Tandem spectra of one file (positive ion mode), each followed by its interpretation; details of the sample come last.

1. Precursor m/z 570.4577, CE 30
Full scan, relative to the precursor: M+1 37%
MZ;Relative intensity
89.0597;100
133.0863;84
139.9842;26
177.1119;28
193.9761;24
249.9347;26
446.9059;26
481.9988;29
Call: C29H64NO9+; most likely C29H60O9 as [M+NH4]+. No structure assigned. Likely class: Organooxygen compounds. A better scan would help confirm this. RT 6.1 min.
Structure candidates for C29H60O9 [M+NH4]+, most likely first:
- CCCCCCCCCCCCCOCCOCCOCCOCCOCCOCCOCCOCCO 29%
- CC(C)CCCCCCCCCCOCCOCCOCCOCCOCCOCCOCCOCCO 4%
- CCCCCCCCCCCCOCC(C)OCCOCCOCCOCCOCCOCCOCCO 3%
- other 64%
Assigned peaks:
- m/z 89.0597 C4H9O2+
- m/z 133.0863 C6H13O3+
- m/z 177.1119 C8H17O4+

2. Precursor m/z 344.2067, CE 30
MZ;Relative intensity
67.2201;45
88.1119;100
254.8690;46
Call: Ion formula probably C17H30NO6+. Another ion of the same compound would help confirm this. The spectrum may be mixed. RT 6.1 min.
Assigned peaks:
- m/z 88.1119 C5H14N+

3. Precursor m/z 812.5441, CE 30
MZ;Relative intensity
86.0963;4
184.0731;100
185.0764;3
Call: Ion formula probably C44H79NO10P+. Likely class: Glycerophospholipids. The spectrum may be mixed. RT 6.2 min.
Assigned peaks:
- m/z 184.0731 C5H15NO4P+

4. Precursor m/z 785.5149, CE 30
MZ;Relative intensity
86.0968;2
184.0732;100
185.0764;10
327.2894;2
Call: Ion formula probably C42H75NO10P+. The selected precursor is its M+1 isotope peak. The spectrum may be mixed. RT 6.1 min.

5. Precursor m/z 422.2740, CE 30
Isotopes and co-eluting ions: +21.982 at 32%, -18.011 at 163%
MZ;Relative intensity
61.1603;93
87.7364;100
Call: Ion formula probably C20H40NO8+. Another ion of the same compound would help confirm this. Some main peaks are unassigned, so the spectrum may be mixed. RT 6.1 min.

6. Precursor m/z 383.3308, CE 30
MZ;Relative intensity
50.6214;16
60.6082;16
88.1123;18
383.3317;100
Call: Ion formula probably C27H43O+. A better scan would help confirm this. The spectrum may be mixed. RT 6.2 min.

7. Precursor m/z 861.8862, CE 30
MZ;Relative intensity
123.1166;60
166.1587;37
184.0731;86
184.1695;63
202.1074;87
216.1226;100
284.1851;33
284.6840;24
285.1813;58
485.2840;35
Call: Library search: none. Formula: undetermined. Fragments with one fitting formula: 166.1587 C11H20N+, 123.1166 C9H15+. The spectrum may be mixed. RT 6.1 min.

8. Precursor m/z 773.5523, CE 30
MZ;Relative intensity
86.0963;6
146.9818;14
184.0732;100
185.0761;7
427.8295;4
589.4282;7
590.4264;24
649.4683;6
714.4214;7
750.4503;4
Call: A weak lead: PC 34:3;O, C42H78NO9P, [M+H]+. The selected precursor is its M+1 isotope peak. The spectrum may be mixed. RT 6.1 min.

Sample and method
Species: Caenorhabditis elegans
Mass spectrometer: Thermo Orbitrap ID-X Tribrid
Material: whole worms (day 1 adults)
Time: day 1 adult
Medium: NGM plates with OP50, 51 mM NaCl
Method: positive mode lipidomics, C18
Genotype: wild type
This injection: sample source: C.Elegans tissue
Title: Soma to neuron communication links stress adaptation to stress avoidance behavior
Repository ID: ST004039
